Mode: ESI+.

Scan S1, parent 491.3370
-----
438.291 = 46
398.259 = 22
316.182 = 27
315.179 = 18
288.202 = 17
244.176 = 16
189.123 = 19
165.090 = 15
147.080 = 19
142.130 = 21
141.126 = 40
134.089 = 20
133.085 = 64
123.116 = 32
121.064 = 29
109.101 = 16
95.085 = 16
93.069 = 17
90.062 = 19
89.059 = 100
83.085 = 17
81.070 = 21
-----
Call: Likely formula C25H44O8 ([M+NH4]+, ion C25H48NO8+). The selected precursor is its M+1 isotope peak. Confidence 0.93. Retention time: 6.7 min.

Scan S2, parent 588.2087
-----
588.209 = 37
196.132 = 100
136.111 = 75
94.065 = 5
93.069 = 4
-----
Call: Formula candidates: C22H38NO17+, score 0.77. Assuming C22H38NO17+: peaks explained: 196.132 C11H18NO2+, 136.111 C9H14N+, 94.065 C6H8N+, 93.069 C7H9+. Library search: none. Retention time: 6.8 min.

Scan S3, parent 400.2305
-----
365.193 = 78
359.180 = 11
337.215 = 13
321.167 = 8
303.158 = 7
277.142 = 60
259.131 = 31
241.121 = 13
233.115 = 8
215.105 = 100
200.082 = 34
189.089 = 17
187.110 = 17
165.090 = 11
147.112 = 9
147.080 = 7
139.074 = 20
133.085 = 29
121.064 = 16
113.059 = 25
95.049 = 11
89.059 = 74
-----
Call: Tentative composition C20H34NO7+. Confidence 0.71. Retention time: 6.9 min.
Fragment ions: 89.059 C4H9O2+; 95.049 C6H7O+; 113.059 C6H9O2+; 121.064 C8H9O+; 133.085 C6H13O3+; 139.074 C8H11O2+; 147.080 C10H11O+; 165.090 C10H13O2+; 187.110 C13H15O+; 189.089 C12H13O2+; 200.082 C13H12O2+•; 215.105 C14H15O2+; 303.158 C18H23O4+ (loss of C2H11NO3); 321.167 C18H25O5+ (loss of C2H9NO2); 365.193 C20H29O6+ (loss of H2O + NH3)

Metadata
Source given for the study: environmental samples
Instrument: Q Exactive
Preparation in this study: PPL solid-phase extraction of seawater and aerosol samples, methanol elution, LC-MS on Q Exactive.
Time: bloom 3
Extract: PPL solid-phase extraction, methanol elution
Project: IIN - MART2018 Sea Spray Aerosol
